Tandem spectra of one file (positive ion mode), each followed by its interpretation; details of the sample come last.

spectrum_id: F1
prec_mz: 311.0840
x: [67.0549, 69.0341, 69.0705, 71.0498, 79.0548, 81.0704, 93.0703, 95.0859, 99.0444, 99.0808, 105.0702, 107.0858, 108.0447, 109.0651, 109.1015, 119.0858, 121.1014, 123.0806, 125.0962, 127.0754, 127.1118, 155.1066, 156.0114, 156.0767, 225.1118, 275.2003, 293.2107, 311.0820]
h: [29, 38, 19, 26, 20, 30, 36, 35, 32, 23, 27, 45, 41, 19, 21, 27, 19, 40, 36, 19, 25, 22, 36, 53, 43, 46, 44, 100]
ion: ["C5H7+", "C4H5O+", "C5H9+", "C4H7O+", "C6H7+", "C6H9+", "C7H9+", "C7H11+", "C5H7O2+", "C6H11O+", "C8H9+", "C8H11+", "C6H6NO+", "C7H9O+", "C8H13+", "C9H11+", "C9H13+", "C8H11O+", "C8H13O+", "C7H11O2+", null, "C9H15O2+", "C6H6NO2S+", "C6H10N3O2+", "C10H15N3O3+•", null, null, "C12H15N4O4S+ (precursor)"]
Assignment: [M+H]+ of C12H14N4O4S; probably Sulfadimethoxine, COc1cc(NS(=O)(=O)c2ccc(N)cc2)nc(OC)n1 or a near isomer. Likely class: Benzene and substituted derivatives. A better scan would help confirm this. It comes off at 242 s.
Ranked candidates for C12H14N4O4S [M+H]+: 0.39 Sulfadimethoxine, COc1cc(NS(=O)(=O)c2ccc(N)cc2)nc(OC)n1; 0.08 Sulfadoxine, COc1ncnc(NS(=O)(=O)c2ccc(N)cc2)c1OC; 0.06 sulphamoprine, COc1cc(OC)nc(NS(=O)(=O)c2ccc(N)cc2)n1; 0.47 something else

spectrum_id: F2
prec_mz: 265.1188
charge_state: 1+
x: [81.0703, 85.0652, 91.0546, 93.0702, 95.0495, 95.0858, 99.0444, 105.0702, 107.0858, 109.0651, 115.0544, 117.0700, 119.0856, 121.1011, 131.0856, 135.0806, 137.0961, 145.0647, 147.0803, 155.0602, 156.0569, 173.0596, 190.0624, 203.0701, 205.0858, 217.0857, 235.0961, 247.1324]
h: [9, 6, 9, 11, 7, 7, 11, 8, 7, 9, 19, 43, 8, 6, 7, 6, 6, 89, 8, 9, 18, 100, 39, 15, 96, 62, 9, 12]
ion: ["C6H9+", "C5H9O+", "C7H7+", "C7H9+", "C6H7O+", "C7H11+", "C5H7O2+", "C8H9+", "C8H11+", "C7H9O+", "C9H7+", "C9H9+", "C9H11+", "C9H13+", "C10H11+", "C9H11O+", "C9H13O+", "C10H9O+", "C10H11O+", "C10H7N2+", "C11H8O+•", "C11H9O2+", "C11H10O3+•", "C12H11O3+", "C12H13O3+", null, null, null]
Assignment: Likely formula C13H16N2O4 ([M+H]+, ion C13H17N2O4+). It comes off at 242 s.

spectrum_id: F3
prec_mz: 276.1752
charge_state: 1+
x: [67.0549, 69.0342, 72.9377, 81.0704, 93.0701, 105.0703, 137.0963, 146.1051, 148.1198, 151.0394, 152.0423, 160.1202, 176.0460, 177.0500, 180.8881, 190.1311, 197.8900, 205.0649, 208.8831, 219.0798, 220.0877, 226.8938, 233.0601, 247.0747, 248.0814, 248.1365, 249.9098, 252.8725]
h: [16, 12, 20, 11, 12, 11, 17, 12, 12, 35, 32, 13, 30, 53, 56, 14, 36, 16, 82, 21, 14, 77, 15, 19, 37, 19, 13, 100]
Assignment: Tentative composition C20H22N+. A better scan would help confirm this. Much of the strong signal is not assigned to this ion. It comes off at 242 s.

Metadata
Source given for the study: chemicals
Instrument: Q Exactive Plus
Time: 10080 min
Material: hydroxybupropion
Setting: Metal surface
Dose: 0.00005 uM
Study: Swabbing Project Massive Documents data
Keywords: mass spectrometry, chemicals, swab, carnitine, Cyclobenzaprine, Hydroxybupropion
